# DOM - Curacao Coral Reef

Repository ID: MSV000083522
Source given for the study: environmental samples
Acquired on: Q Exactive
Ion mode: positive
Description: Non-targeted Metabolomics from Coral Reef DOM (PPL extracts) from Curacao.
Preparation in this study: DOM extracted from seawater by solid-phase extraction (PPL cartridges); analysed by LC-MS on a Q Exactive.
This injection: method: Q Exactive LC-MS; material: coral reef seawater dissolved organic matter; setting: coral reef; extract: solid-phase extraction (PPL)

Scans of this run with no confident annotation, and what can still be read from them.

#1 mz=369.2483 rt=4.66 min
81.0701 6 C6H9+
83.0493 100 C5H7O+
85.0649 8 C5H9O+
87.0441 7 C4H7O2+
99.0441 2
101.0598 6 C5H9O2+
109.0648 2
127.0754 13 C7H11O2+
129.0910 8 C7H13O2+
141.0910 27 C8H13O2+
143.1066 2
159.1017 3
217.1432 2
293.1959 4
-> C17H37O8+; most likely C17H36O8 as [M+H]+. No structure assigned. Confidence 0.83.
Candidates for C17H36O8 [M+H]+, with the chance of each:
- pentaerythritol propoxylate (5/4 PO/OH), CC(O)COCC(COCC(C)O)(COCC(C)O)COCC(C)O, p=0.30
- OCCCOCC(COCCCO)(COCCCO)COCCCO, p=0.14
- COCCOCC(COCCOC)(COCCOC)COCCOC, p=0.04
- CC(CO)OCC(COC(C)CO)(COC(C)CO)COC(C)CO, p=0.03
- other, p=0.49

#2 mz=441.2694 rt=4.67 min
75.0443 10 C3H7O2+
81.0700 14 C6H9+
83.0493 100 C5H7O+
85.0649 7 C5H9O+
87.0441 16 C4H7O2+
99.0440 6 C5H7O2+
101.0597 11 C5H9O2+
109.0648 6 C7H9O+
115.0753 5 C6H11O2+
127.0753 32 C7H11O2+
129.0910 10 C7H13O2+
141.0909 24 C8H13O2+
159.1017 7 C8H15O3+
441.2719 7 precursor
-> C20H41O10+; most likely C20H40O10 as [M+H]+. No structure assigned. Confidence 0.88.

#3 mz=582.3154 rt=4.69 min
81.0700 23 C6H9+
83.0493 100 C5H7O+
85.0648 7 C5H9O+
87.0441 15 C4H7O2+
99.0441 7 C5H7O2+
101.0597 11 C5H9O2+
109.0648 11 C7H9O+
120.9953 7 C3H5O3S+
127.0753 54 C7H11O2+
129.0909 15 C7H13O2+
139.0059 16 C3H7O4S+
141.0909 34 C8H13O2+
159.1015 6 C8H15O3+
207.0321 14 C7H11O5S+
-> Best ion formula, uncertain: C23H52NO13S+. Confidence 0.59.

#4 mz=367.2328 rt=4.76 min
75.0443 4 C3H7O2+
81.0701 16 C6H9+
83.0493 100 C5H7O+
85.0649 6 C5H9O+
87.0441 16 C4H7O2+
97.0648 12 C6H9O+
99.0440 5 C5H7O2+
101.0597 12 C5H9O2+
109.0648 5 C7H9O+
115.0754 34 C6H11O2+
127.0753 40 C7H11O2+
129.0910 10 C7H13O2+
141.0909 21 C8H13O2+
159.1016 8 C8H15O3+
-> C17H35O8+; most likely C17H34O8 as [M+H]+. No structure assigned. Confidence 0.82.

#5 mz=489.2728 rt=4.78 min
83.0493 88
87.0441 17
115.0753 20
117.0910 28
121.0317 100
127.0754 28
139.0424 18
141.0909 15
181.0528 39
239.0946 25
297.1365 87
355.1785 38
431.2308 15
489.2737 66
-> By mass alone: 141.0909 C8H13O2+, 127.0754 C7H11O2+, 117.0910 C6H13O2+, 115.0753 C6H11O2+, 87.0441 C4H7O2+, 83.0493 C5H7O+. Tentative formulas, best first: C21H45O10S+ (score 0.12, explains 100%). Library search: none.

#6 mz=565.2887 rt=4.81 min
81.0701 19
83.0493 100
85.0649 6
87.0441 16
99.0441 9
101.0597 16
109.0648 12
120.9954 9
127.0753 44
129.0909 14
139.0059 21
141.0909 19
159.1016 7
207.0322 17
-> By mass alone: 159.1016 C8H15O3+, 141.0909 C8H13O2+, 129.0909 C7H13O2+, 127.0753 C7H11O2+, 109.0648 C7H9O+, 101.0597 C5H9O2+, 99.0441 C5H7O2+, 87.0441 C4H7O2+, 85.0649 C5H9O+, 83.0493 C5H7O+, 81.0701 C6H9+. Formula: undetermined. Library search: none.

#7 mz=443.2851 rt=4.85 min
75.0443 17 C3H7O2+
81.0701 14 C6H9+
83.0493 100 C5H7O+
85.0649 7 C5H9O+
87.0441 23 C4H7O2+
99.0441 10 C5H7O2+
101.0598 18 C5H9O2+
127.0753 36 C7H11O2+
129.0910 14 C7H13O2+
133.0859 11 C6H13O3+
141.0909 20 C8H13O2+
159.1016 13 C8H15O3+
177.1131 8 C8H17O4+
216.1490 17
-> Best ion formula, uncertain: C20H43O10+. Confidence 0.61.

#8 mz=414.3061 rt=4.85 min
81.0700 8 C6H9+
83.0493 100 C5H7O+
87.0441 18 C4H7O2+
101.0597 20 C5H9O2+
117.0909 10 C6H13O2+
127.0753 29 C7H11O2+
129.0909 14 C7H13O2+
141.0909 31 C8H13O2+
159.1015 20 C8H15O3+
177.1121 10 C8H17O4+
216.1489 15
235.1540 15
253.1645 11 C11H25O6+
369.2483 33 C17H37O8+
-> Best ion formula, uncertain: C19H44NO8+. Confidence 0.59.

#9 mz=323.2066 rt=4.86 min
75.0443 100 C3H7O2+
87.0441 20 C4H7O2+
97.0648 26 C6H9O+
101.0598 11 C5H9O2+
113.0597 30 C6H9O2+
115.0754 54 C6H11O2+
117.0910 18 C6H13O2+
129.0546 44 C6H9O3+
131.0703 41 C6H11O3+
133.0859 42 C6H13O3+
149.0810 29 C6H13O4+
189.1122 11 C9H17O4+
207.1226 17 C9H19O5+
323.2057 39 precursor
-> Best ion formula, uncertain: C15H31O7+. Confidence 0.82.

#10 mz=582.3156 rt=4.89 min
81.0701 20 C6H9+
83.0493 100 C5H7O+
87.0441 22 C4H7O2+
99.0441 11 C5H7O2+
101.0597 23 C5H9O2+
109.0648 14 C7H9O+
127.0754 58 C7H11O2+
129.0910 20 C7H13O2+
139.0060 34 C3H7O4S+
141.0909 20 C8H13O2+
159.1016 10 C8H15O3+
207.0322 14 C7H11O5S+
265.0742 12 C10H17O6S+
565.2888 12 C23H49O13S+
-> Best ion formula, uncertain: C23H52NO13S+. Confidence 0.59.

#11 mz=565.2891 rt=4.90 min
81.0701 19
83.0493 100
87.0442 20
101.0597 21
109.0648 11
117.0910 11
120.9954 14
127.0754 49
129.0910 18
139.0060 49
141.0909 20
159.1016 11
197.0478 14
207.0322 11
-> By mass alone: 159.1016 C8H15O3+, 141.0909 C8H13O2+, 129.0910 C7H13O2+, 127.0754 C7H11O2+, 117.0910 C6H13O2+, 109.0648 C7H9O+, 101.0597 C5H9O2+, 87.0442 C4H7O2+, 83.0493 C5H7O+, 81.0701 C6H9+. Formula: undetermined. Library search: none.

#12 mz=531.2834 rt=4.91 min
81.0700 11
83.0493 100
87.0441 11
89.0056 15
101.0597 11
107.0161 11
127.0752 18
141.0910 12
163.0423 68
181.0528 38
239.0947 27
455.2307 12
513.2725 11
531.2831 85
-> Losses from the precursor: H2O to 513.2725. Tentative formulas, best first: C23H47O11S+ (score 0.54, explains 100%); C25H44N2O8P+ (score 0.46, explains 91%). Top candidate: [M+H]+ of C23H46O11S. Under C23H47O11S+: fragments: 513.2725 C23H45O10S+, 455.2307 C20H39O9S+, 239.0947 C9H19O5S+, 181.0528 C6H13O4S+, 163.0423 C6H11O3S+, 141.0910 C8H13O2+, 127.0752 C7H11O2+, 107.0161 C3H7O2S+, 101.0597 C5H9O2+, 89.0056 C3H5OS+, 87.0441 C4H7O2+, 83.0493 C5H7O+, 81.0700 C6H9+. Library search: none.

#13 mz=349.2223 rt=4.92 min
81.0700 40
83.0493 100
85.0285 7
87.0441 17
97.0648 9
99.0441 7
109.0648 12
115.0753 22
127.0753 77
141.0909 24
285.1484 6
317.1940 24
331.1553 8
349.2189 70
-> By mass alone: 141.0909 C8H13O2+, 127.0753 C7H11O2+, 115.0753 C6H11O2+, 109.0648 C7H9O+, 99.0441 C5H7O2+, 97.0648 C6H9O+, 87.0441 C4H7O2+, 85.0285 C4H5O2+, 83.0493 C5H7O+, 81.0700 C6H9+. Tentative formulas, best first: C17H33O7+ (score 0.48, explains 76%). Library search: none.

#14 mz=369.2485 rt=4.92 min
81.0701 9 C6H9+
83.0493 100 C5H7O+
85.0649 8 C5H9O+
87.0441 18 C4H7O2+
99.0441 9 C5H7O2+
101.0597 18 C5H9O2+
117.0910 8 C6H13O2+
127.0753 28 C7H11O2+
129.0909 11 C7H13O2+
141.0909 22 C8H13O2+
159.1016 15 C8H15O3+
177.1121 6 C8H17O4+
235.1540 6 C11H23O5+
369.2494 7 precursor
-> C17H37O8+; most likely C17H36O8 as [M+H]+. No structure assigned. Confidence 0.82.
Candidates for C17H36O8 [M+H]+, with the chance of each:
- pentaerythritol propoxylate (5/4 PO/OH), CC(O)COCC(COCC(C)O)(COCC(C)O)COCC(C)O, p=0.30
- OCCCOCC(COCCCO)(COCCCO)COCCCO, p=0.14
- COCCOCC(COCCOC)(COCCOC)COCCOC, p=0.04
- CC(CO)OCC(COC(C)CO)(COC(C)CO)COC(C)CO, p=0.03
- other, p=0.49

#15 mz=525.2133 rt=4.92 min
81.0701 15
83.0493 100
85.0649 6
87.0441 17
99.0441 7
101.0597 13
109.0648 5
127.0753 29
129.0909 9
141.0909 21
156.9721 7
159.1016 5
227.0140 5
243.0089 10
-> By mass alone: 159.1016 C8H15O3+, 141.0909 C8H13O2+, 129.0909 C7H13O2+, 127.0753 C7H11O2+, 109.0648 C7H9O+, 101.0597 C5H9O2+, 99.0441 C5H7O2+, 87.0441 C4H7O2+, 85.0649 C5H9O+, 83.0493 C5H7O+, 81.0701 C6H9+. Formula: undetermined. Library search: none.

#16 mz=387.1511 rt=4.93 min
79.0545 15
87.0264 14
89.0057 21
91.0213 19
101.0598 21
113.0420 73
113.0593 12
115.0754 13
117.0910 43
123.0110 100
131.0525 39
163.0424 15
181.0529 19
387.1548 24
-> By mass alone: 117.0910 C6H13O2+, 115.0754 C6H11O2+, 113.0593 C6H9O2+, 101.0598 C5H9O2+, 79.0545 C6H7+. Tentative formulas, best first: C15H31O7S2+ (score 0.16, explains 96%). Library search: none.

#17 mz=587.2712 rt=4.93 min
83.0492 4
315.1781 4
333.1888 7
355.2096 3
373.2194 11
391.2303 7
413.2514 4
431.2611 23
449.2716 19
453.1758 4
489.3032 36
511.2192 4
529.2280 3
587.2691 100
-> By mass alone: 83.0492 C5H7O+. Formula: undetermined. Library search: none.

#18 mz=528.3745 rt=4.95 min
81.0701 11 C6H9+
83.0493 73 C5H7O+
84.0526 19
87.0442 12 C4H7O2+
101.0598 13 C5H9O2+
102.0914 28
127.0754 20 C7H11O2+
128.0787 10
129.0910 7 C7H13O2+
141.0910 10 C8H13O2+
142.0943 6
158.9690 6
510.3632 5 C25H52NO9+
528.3741 100 precursor
-> Best ion formula, uncertain: C25H54NO10+. This spectrum alone may not be enough to confirm it. Confidence 0.68.

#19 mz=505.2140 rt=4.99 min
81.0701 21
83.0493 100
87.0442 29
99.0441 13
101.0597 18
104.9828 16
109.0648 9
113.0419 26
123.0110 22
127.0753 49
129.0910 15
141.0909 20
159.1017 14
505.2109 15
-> Tentative formulas, best first: C20H41O10S2+ (score 0.73, explains 97%); C29H30FN2O5+ (score 0.23, explains 86%). Top candidate: [M+H]+ of C20H40O10S2. Under C20H41O10S2+: assigned ions: 159.1017 C8H15O3+, 141.0909 C8H13O2+, 129.0910 C7H13O2+, 127.0753 C7H11O2+, 123.0110 C3H7O3S+, 113.0419 C6H9S+, 109.0648 C7H9O+, 101.0597 C5H9O2+, 99.0441 C5H7O2+, 87.0442 C4H7O2+, 83.0493 C5H7O+, 81.0701 C6H9+. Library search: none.

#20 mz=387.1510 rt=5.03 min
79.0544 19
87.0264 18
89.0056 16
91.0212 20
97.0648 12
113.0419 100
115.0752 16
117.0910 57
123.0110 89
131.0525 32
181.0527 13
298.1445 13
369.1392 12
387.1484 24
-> Losses from the precursor: H2O to 369.1392. By mass alone: 117.0910 C6H13O2+, 115.0752 C6H11O2+, 97.0648 C6H9O+, 79.0544 C6H7+. Tentative formulas, best first: C18H28ClN2O3S+ (score 0.17, explains 100%). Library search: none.

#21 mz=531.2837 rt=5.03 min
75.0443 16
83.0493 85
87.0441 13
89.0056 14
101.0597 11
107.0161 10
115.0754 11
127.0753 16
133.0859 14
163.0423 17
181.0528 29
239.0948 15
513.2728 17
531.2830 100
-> Losses from the precursor: H2O to 513.2728. Tentative formulas, best first: C23H47O11S+ (score 0.54, explains 100%); C25H44N2O8P+ (score 0.46, explains 91%). Top candidate: [M+H]+ of C23H46O11S. Under C23H47O11S+: fragment formulas: 513.2728 C23H45O10S+, 239.0948 C9H19O5S+, 181.0528 C6H13O4S+, 163.0423 C6H11O3S+, 133.0859 C6H13O3+, 127.0753 C7H11O2+, 115.0754 C6H11O2+, 107.0161 C3H7O2S+, 101.0597 C5H9O2+, 89.0056 C3H5OS+, 87.0441 C4H7O2+, 83.0493 C5H7O+, 75.0443 C3H7O2+. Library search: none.

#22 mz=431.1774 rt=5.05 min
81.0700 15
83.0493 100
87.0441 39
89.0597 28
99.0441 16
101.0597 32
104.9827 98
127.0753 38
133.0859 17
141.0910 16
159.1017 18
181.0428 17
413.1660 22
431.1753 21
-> Losses from the precursor: H2O to 413.1660. By mass alone: 159.1017 C8H15O3+, 141.0910 C8H13O2+, 133.0859 C6H13O3+, 127.0753 C7H11O2+, 101.0597 C5H9O2+, 99.0441 C5H7O2+, 89.0597 C4H9O2+, 87.0441 C4H7O2+, 83.0493 C5H7O+, 81.0700 C6H9+. Often a marker: 133.0859 (polyethylene glycol unit), 89.0597 (polyethylene glycol unit); isomers are possible. Formula: undetermined. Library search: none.

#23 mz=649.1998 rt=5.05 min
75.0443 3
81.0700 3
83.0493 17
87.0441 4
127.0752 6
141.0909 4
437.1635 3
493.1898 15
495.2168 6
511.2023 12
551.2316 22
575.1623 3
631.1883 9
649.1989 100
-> Losses from the precursor: H2O to 631.1883. By mass alone: 141.0909 C8H13O2+, 127.0752 C7H11O2+, 87.0441 C4H7O2+, 83.0493 C5H7O+, 81.0700 C6H9+, 75.0443 C3H7O2+. Formula: undetermined. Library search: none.

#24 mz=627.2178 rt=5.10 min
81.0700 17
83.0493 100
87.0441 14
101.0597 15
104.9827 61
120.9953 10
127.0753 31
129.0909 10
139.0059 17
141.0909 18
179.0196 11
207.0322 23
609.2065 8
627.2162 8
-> By mass alone: 141.0909 C8H13O2+, 129.0909 C7H13O2+, 127.0753 C7H11O2+, 101.0597 C5H9O2+, 87.0441 C4H7O2+, 83.0493 C5H7O+, 81.0700 C6H9+. Formula: undetermined. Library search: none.

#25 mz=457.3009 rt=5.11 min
75.0443 63 C3H7O2+
83.0493 30 C5H7O+
97.0648 20 C6H9O+
113.0597 25 C6H9O2+
115.0754 60 C6H11O2+
117.0910 100 C6H13O2+
127.0753 20 C7H11O2+
129.0546 25 C6H9O3+
131.0703 33 C6H11O3+
133.0859 51 C6H13O3+
149.0808 28 C6H13O4+
175.1329 18 C9H19O3+
207.1227 23 C9H19O5+
457.3009 17 precursor
-> C21H45O10+; most likely C21H44O10 as [M+H]+. No structure assigned. Confidence 0.89.

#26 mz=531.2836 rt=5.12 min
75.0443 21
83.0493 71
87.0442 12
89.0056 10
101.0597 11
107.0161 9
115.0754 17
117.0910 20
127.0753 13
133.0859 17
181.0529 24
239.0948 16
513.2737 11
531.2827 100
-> Losses from the precursor: H2O to 513.2737. Tentative formulas, best first: C23H47O11S+ (score 0.54, explains 100%); C25H44N2O8P+ (score 0.46, explains 92%). Top candidate: [M+H]+ of C23H46O11S. Under C23H47O11S+: main product ions: 513.2737 C23H45O10S+, 239.0948 C9H19O5S+, 181.0529 C6H13O4S+, 133.0859 C6H13O3+, 127.0753 C7H11O2+, 117.0910 C6H13O2+, 115.0754 C6H11O2+, 107.0161 C3H7O2S+, 101.0597 C5H9O2+, 89.0056 C3H5OS+, 87.0442 C4H7O2+, 83.0493 C5H7O+, 75.0443 C3H7O2+. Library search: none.

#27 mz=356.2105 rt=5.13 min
89.0598 16 C4H9O2+
91.0212 10 C3H7OS+
113.0420 13 C6H9S+
115.0754 19 C6H11O2+
117.0910 72 C6H13O2+
129.0368 15 C6H9OS+
131.0525 10 C6H11OS+
147.0474 65 C6H11O2S+
147.1014 10 C7H15O3+
175.1329 20 C9H19O3+
205.0893 42
263.1311 11 C12H23O4S+
321.1729 100 C15H29O5S+
339.1835 19 C15H31O6S+
-> C15H34NO6S+; most likely C15H30O6S as [M+NH4]+. No structure assigned. Confidence 0.81.

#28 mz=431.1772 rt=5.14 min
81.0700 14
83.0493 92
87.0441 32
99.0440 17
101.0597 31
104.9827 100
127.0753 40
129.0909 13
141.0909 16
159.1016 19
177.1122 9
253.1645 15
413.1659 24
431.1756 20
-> Losses from the precursor: H2O to 413.1659. By mass alone: 159.1016 C8H15O3+, 141.0909 C8H13O2+, 129.0909 C7H13O2+, 127.0753 C7H11O2+, 101.0597 C5H9O2+, 99.0440 C5H7O2+, 87.0441 C4H7O2+, 83.0493 C5H7O+, 81.0700 C6H9+. Formula: undetermined. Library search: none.

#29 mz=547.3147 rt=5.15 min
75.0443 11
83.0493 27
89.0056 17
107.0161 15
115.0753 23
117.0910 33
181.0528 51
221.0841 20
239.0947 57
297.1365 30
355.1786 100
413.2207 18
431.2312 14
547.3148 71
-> By mass alone: 117.0910 C6H13O2+, 115.0753 C6H11O2+, 83.0493 C5H7O+, 75.0443 C3H7O2+. Tentative formulas, best first: C24H51O11S+ (score 0.17, explains 100%). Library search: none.
